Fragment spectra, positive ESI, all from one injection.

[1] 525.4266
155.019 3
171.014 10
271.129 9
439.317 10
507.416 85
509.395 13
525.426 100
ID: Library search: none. Candidate ion formulas, none certain: C30H57N2O5+ 0.87; C33H58NaO3+ 0.09. The first would be C30H56N2O5 as [M+H]+. Under C30H57N2O5+: fragments: 509.395 C29H53N2O5+, 507.416 C30H55N2O4+, 439.317 C24H43N2O5+, 271.129 C12H19N2O5+. Neutral losses: H2O to 507.416. Retention 416 s.

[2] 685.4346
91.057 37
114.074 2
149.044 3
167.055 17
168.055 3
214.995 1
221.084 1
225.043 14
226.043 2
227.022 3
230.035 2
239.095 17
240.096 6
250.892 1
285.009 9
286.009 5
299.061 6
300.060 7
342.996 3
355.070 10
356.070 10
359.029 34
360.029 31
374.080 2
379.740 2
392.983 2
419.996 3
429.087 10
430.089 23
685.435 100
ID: Reads as siloxane background ion. Confidence 0.95. Retention 476 s.

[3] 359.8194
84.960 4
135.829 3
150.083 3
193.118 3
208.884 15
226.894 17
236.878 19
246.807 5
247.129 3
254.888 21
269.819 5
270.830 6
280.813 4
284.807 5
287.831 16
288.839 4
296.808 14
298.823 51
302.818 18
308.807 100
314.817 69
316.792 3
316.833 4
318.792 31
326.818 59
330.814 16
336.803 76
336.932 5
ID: Reads as inorganic or metal-containing ion. Confidence 0.80. Retention 490 s.

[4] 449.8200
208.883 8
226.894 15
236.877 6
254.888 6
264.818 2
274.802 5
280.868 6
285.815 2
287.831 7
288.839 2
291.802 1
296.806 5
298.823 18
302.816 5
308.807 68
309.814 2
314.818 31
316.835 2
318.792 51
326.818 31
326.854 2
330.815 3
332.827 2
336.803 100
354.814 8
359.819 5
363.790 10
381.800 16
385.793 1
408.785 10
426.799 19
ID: Reads as inorganic or metal-containing ion. Confidence 0.80. Retention 495 s.

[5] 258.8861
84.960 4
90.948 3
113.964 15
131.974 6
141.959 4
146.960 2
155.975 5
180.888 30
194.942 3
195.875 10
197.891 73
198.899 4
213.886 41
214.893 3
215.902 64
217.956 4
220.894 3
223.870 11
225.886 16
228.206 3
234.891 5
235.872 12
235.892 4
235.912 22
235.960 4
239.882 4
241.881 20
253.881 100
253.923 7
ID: Reads as inorganic or metal-containing ion. Confidence 0.80. Retention 496 s.

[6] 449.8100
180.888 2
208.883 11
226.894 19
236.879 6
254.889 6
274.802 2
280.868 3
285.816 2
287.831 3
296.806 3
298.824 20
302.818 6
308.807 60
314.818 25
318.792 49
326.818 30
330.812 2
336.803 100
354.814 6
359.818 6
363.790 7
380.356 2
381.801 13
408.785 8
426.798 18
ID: Reads as inorganic or metal-containing ion. Confidence 0.80. Retention 497 s.

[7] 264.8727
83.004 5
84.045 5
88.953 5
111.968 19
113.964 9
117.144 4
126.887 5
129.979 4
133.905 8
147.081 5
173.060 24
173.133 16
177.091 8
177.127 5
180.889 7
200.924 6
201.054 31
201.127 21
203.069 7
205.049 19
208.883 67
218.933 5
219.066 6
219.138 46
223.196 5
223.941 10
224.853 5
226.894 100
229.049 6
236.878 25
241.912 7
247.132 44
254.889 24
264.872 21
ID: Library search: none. No formula scored well. Neutral losses: CO to 236.878. Retention 522 s.

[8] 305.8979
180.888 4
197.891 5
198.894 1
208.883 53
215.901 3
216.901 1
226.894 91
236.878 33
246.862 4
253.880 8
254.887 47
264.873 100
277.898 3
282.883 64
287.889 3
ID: Reads as inorganic or metal-containing ion. Confidence 0.80. Retention 524 s.

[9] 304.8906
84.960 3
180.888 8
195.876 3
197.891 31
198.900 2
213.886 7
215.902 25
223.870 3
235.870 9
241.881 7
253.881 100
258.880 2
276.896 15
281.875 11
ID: Reads as inorganic or metal-containing ion. Confidence 0.80. Retention 535 s.

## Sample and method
MS platform: Q Exactive
Method: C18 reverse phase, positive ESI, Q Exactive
Run type: blank
Data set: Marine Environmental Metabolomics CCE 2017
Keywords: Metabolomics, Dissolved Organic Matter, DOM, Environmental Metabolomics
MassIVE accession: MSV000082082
